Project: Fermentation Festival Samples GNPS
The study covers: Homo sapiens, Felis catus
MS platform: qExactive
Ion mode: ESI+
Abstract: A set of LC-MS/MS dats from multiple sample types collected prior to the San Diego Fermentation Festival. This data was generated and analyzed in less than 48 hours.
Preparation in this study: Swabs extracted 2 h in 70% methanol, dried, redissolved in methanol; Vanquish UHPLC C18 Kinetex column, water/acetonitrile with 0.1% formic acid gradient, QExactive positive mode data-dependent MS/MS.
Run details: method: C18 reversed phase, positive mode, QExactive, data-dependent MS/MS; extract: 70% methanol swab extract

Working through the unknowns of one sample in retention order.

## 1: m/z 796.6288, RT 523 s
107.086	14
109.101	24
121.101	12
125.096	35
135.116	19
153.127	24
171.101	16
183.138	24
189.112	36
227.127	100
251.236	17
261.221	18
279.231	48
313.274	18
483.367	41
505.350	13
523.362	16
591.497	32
Small ions: 171.101 C9H15O3+, 153.127 C10H17O+, 135.116 C10H15+, 125.096 C8H13O+, 109.101 C8H13+. Formula: undetermined. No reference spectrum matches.

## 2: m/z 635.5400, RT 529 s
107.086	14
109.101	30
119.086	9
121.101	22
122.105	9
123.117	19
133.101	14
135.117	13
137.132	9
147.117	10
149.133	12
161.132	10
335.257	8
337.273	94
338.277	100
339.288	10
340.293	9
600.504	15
Small ions: 135.117 C10H15+, 133.101 C10H13+, 123.117 C9H15+, 109.101 C8H13+, 107.086 C8H11+. Formula: undetermined. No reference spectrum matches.

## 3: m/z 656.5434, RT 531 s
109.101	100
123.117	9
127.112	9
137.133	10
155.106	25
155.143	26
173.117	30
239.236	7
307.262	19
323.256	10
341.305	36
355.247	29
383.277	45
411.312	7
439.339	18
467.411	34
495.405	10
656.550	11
Small ions: 173.117 C9H17O3+, 155.143 C10H19O+, 155.106 C9H15O2+, 137.133 C10H17+, 109.101 C8H13+. Formula: undetermined. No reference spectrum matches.

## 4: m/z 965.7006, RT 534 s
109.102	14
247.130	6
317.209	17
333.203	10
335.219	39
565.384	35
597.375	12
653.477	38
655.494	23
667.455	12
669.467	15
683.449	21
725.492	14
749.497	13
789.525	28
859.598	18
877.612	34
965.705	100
Small ions: 109.102 C8H13+. Formula: undetermined. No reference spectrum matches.

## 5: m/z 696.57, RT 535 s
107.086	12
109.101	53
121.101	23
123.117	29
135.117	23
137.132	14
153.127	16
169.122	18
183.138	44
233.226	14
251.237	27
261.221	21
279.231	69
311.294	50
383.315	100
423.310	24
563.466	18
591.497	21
Small ions: 169.122 C10H17O2+, 153.127 C10H17O+, 135.117 C10H15+, 123.117 C9H15+, 109.101 C8H13+. Formula: undetermined. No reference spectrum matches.

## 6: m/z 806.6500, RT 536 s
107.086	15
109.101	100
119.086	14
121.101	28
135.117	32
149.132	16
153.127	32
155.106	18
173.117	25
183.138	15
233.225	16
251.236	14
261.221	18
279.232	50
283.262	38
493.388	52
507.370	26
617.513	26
Small ions: 173.117 C9H17O3+, 155.106 C9H15O2+, 153.127 C10H17O+, 135.117 C10H15+, 109.101 C8H13+. Formula: undetermined. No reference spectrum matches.

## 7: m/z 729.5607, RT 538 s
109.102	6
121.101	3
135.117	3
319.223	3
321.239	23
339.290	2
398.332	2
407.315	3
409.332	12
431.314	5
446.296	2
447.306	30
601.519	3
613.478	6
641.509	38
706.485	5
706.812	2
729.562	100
Small ions: 135.117 C10H15+, 109.102 C8H13+. Formula: undetermined. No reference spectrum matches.

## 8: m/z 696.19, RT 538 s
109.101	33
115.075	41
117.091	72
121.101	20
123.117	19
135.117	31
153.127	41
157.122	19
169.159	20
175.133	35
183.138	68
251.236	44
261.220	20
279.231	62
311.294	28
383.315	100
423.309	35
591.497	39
Small ions: 153.127 C10H17O+, 135.117 C10H15+, 117.091 C6H13O2+, 115.075 C6H11O2+, 109.101 C8H13+. Formula: undetermined. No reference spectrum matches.

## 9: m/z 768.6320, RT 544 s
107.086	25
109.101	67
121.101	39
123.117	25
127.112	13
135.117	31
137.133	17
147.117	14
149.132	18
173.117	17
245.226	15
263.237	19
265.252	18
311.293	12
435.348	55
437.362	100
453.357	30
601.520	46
Small ions: 149.132 C11H17+, 135.117 C10H15+, 123.117 C9H15+, 109.101 C8H13+, 107.086 C8H11+. Formula: undetermined. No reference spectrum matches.

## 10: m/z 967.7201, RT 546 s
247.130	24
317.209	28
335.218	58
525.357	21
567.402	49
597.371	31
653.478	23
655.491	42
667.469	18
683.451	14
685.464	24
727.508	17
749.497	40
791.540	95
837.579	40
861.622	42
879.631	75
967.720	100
Formula: undetermined. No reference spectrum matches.

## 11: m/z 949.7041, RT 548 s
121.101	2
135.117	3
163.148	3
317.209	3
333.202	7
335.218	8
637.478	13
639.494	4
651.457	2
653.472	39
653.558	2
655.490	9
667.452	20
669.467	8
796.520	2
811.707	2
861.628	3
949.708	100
Small ions: 163.148 C12H19+, 135.117 C10H15+. Formula: undetermined. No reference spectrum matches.

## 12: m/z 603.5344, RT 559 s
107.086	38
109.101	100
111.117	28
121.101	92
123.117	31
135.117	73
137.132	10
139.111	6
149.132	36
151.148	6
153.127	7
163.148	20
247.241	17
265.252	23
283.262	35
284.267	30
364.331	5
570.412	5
Small ions: 149.132 C11H17+, 135.117 C10H15+, 123.117 C9H15+, 109.101 C8H13+, 107.086 C8H11+. Formula: undetermined. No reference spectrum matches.

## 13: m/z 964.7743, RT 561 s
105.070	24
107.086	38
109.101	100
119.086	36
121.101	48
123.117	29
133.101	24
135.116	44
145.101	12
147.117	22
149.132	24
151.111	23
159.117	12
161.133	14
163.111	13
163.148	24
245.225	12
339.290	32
Small ions: 135.116 C10H15+, 123.117 C9H15+, 119.086 C9H11+, 109.101 C8H13+, 107.086 C8H11+. Formula: undetermined. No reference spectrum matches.

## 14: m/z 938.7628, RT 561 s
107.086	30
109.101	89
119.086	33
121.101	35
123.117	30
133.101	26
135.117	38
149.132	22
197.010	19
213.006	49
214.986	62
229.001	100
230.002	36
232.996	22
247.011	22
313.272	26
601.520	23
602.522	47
Small ions: 135.117 C10H15+, 123.117 C9H15+, 119.086 C9H11+, 109.101 C8H13+, 107.086 C8H11+. Formula: undetermined. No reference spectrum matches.

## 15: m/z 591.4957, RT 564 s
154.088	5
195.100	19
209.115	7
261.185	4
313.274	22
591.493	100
Formula: undetermined. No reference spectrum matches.
